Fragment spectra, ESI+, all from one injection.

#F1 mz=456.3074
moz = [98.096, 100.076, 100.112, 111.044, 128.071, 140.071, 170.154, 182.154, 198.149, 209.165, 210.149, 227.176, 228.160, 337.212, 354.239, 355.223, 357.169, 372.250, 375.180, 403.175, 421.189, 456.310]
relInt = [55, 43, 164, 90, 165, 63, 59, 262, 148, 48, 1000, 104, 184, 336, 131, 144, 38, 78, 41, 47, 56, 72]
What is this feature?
Ion C23H42N3O6+, likely [M+H]+ of C23H41N3O6; structure open. Confidence 0.83. It comes off at 6.3 min.
Peak formulas, by exact mass: 98.096 C6H12N+; 100.076 C5H10NO+; 100.112 C6H14N+; 111.044 C6H7O2+; 140.071 C7H10NO2+; 170.154 C10H20NO+; 182.154 C11H20NO+; 198.149 C11H20NO2+; 209.165 C12H21N2O+; 210.149 C12H20NO2+; 227.176 C12H23N2O2+; 228.160 C12H22NO3+; 337.212 C18H29N2O4+; 354.239 C18H32N3O4+; 355.223 C18H31N2O5+; 372.250 C18H34N3O5+ (C5H8O lost); 456.310 precursor

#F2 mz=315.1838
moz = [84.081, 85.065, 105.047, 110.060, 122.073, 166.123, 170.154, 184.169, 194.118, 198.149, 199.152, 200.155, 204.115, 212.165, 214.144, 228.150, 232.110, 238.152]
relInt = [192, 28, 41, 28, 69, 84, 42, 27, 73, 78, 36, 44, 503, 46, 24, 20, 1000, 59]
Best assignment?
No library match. Formula: undetermined. By mass alone: 166.123 C10H16NO+, 84.081 C5H10N+. It comes off at 6.5 min.

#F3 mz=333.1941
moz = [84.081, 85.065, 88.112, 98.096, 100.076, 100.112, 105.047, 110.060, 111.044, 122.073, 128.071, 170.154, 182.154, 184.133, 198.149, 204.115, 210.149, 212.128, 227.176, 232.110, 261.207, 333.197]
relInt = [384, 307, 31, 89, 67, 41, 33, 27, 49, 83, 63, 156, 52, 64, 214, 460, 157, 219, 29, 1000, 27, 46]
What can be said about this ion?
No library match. Formula: undetermined. By mass alone: 170.154 C10H20NO+, 100.076 C5H10NO+, 98.096 C6H12N+, 85.065 C5H9O+, 84.081 C5H10N+. It comes off at 5.9 min.

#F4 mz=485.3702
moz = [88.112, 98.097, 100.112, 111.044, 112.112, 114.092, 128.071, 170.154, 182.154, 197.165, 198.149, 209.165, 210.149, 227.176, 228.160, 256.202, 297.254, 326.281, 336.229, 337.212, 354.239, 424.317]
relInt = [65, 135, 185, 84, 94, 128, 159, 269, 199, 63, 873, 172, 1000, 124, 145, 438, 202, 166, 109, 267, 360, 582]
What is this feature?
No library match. Tentative formulas, best first: C25H49N4O5+ (score 0.71, explains 95%). The first would be C25H48N4O5 as [M+H]+. Assuming C25H49N4O5+: assigned ions: 424.317 C23H42N3O4+, 354.239 C18H32N3O4+, 326.281 C18H36N3O2+, 297.254 C17H33N2O2+, 256.202 C13H26N3O2+, 228.160 C12H22NO3+, 227.176 C12H23N2O2+, 210.149 C12H20NO2+, 209.165 C12H21N2O+, 198.149 C11H20NO2+, 197.165 C11H21N2O+, 182.154 C11H20NO+, 170.154 C10H20NO+, 114.092 C6H12NO+, 112.112 C7H14N+, 111.044 C6H7O2+, 100.112 C6H14N+, 98.097 C6H12N+, 88.112 C5H14N+. It comes off at 6.2 min.

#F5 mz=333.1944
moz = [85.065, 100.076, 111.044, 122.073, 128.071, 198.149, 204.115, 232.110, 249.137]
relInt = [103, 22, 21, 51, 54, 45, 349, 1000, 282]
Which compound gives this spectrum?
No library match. Formula: undetermined. By mass alone: 85.065 C5H9O+. It comes off at 6.5 min.

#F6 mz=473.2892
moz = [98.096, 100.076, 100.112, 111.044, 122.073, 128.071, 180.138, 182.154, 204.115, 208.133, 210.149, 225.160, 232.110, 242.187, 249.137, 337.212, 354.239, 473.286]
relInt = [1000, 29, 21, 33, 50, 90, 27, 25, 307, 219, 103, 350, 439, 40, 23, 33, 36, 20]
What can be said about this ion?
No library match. Tentative formulas, best first: C23H42ClN4O4+ (score 0.14, explains 100%). By mass alone: 98.096 C6H12N+. It comes off at 5.9 min.

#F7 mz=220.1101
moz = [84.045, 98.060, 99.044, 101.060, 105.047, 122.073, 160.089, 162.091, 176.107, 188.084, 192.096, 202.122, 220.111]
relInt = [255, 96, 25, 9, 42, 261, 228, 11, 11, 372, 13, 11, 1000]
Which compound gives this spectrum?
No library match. Formula: undetermined. Precursor loses CH4O to 188.084, C2H4O2 to 160.089. By mass alone: 99.044 C5H7O2+, 98.060 C5H8NO+, 84.045 C4H6NO+. It comes off at 6.7 min.

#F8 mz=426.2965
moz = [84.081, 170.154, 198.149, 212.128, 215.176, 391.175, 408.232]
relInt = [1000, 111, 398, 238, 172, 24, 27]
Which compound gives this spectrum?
Ion formula probably C22H40N3O5+. Another ion of the same compound would help confirm this. Confidence 0.86. It comes off at 6.6 min.
Peak formulas, by exact mass: 84.081 C5H10N+; 170.154 C10H20NO+; 198.149 C11H20NO2+; 212.128 C11H18NO3+; 215.176 C11H23N2O2+

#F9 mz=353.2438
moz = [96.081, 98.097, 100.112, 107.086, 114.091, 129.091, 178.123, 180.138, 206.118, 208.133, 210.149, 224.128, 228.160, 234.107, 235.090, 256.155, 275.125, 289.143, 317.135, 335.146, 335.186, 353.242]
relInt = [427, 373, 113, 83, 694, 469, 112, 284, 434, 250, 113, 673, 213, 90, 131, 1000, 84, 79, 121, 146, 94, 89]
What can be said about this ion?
Ion formula probably C19H33N2O4+. Confidence 0.79. It comes off at 6.7 min.
Peak formulas, by exact mass: 96.081 C6H10N+; 98.097 C6H12N+; 100.112 C6H14N+; 107.086 C8H11+; 114.091 C6H12NO+; 129.091 C7H13O2+; 178.123 C11H16NO+; 180.138 C11H18NO+; 206.118 C12H16NO2+; 208.133 C12H18NO2+; 210.149 C12H20NO2+; 224.128 C12H18NO3+; 228.160 C12H22NO3+; 256.155 C13H22NO4+ (C6H11N lost); 353.242 precursor

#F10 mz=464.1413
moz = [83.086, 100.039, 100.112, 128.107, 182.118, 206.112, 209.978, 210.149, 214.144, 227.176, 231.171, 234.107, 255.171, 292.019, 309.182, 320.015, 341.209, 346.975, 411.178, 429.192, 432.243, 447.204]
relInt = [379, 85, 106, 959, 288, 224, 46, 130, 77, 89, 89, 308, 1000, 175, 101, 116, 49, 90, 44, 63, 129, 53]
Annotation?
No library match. Formula: undetermined. By mass alone: 128.107 C7H14NO+, 100.112 C6H14N+, 100.039 C4H6NO2+, 83.086 C6H11+. It comes off at 6.7 min.

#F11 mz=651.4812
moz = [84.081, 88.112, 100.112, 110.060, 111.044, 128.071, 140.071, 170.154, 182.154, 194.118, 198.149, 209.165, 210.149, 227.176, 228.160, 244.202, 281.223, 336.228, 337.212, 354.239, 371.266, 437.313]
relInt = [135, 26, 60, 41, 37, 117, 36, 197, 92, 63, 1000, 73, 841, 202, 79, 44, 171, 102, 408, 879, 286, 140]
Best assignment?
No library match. Formula: undetermined. By mass alone: 170.154 C10H20NO+, 100.112 C6H14N+, 84.081 C5H10N+. It comes off at 6.5 min.

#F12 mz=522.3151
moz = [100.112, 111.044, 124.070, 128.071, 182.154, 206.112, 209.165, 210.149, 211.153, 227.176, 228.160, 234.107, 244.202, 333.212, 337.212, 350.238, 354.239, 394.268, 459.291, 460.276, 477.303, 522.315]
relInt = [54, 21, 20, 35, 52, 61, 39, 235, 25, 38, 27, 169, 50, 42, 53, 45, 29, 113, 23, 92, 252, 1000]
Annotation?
Ion C25H45N3NaO7+, likely [M+Na]+ of C25H45N3O7; structure open. Another ion of the same compound would help confirm this. Confidence 0.91. It comes off at 5.9 min.
Peak formulas, by exact mass: 100.112 C6H14N+; 111.044 C6H7O2+; 182.154 C11H20NO+; 209.165 C12H21N2O+; 210.149 C12H20NO2+; 227.176 C12H23N2O2+; 228.160 C12H22NO3+; 234.107 C6H17N3NaO5+; 244.202 C12H26N3O2+; 337.212 C18H29N2O4+; 354.239 C18H32N3O4+; 394.268 C19H37N3NaO4+; 522.315 precursor

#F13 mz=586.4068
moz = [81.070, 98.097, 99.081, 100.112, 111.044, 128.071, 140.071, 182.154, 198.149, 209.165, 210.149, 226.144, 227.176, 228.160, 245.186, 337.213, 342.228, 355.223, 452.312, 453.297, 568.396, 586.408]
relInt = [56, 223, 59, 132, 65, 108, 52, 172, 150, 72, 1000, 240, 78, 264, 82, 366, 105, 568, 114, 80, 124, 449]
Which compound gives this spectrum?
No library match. Tentative formulas, best first: C30H56N3O8+ (score 0.23, explains 100%). Precursor loses H2O to 568.396. By mass alone: 140.071 C7H10NO2+, 111.044 C6H7O2+, 100.112 C6H14N+, 99.081 C6H11O+, 98.097 C6H12N+, 81.070 C6H9+. It comes off at 6.3 min.

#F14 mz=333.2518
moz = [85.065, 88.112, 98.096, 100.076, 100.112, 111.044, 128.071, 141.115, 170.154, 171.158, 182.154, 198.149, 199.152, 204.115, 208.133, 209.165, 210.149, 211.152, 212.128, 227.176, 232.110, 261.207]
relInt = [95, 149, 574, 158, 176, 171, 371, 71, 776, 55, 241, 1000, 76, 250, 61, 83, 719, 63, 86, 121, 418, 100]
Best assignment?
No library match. Formula: undetermined. By mass alone: 170.154 C10H20NO+, 111.044 C6H7O2+, 100.112 C6H14N+, 100.076 C5H10NO+, 98.096 C6H12N+, 88.112 C5H14N+, 85.065 C5H9O+. It comes off at 6.4 min.

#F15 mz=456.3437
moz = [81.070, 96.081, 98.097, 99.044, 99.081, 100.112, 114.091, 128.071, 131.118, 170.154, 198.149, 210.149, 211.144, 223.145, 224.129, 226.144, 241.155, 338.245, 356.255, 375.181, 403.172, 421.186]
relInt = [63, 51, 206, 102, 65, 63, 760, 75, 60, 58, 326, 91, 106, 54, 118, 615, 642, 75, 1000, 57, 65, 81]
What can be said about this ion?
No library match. Tentative formulas, best first: C24H46N3O5+ (score 0.49, explains 91%). By mass alone: 170.154 C10H20NO+, 131.118 C6H15N2O+, 114.091 C6H12NO+, 100.112 C6H14N+, 99.081 C6H11O+, 99.044 C5H7O2+, 98.097 C6H12N+, 96.081 C6H10N+, 81.070 C6H9+. It comes off at 6.6 min.

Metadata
Source given for the study: environmental samples
Acquired on: Q Exactive
Study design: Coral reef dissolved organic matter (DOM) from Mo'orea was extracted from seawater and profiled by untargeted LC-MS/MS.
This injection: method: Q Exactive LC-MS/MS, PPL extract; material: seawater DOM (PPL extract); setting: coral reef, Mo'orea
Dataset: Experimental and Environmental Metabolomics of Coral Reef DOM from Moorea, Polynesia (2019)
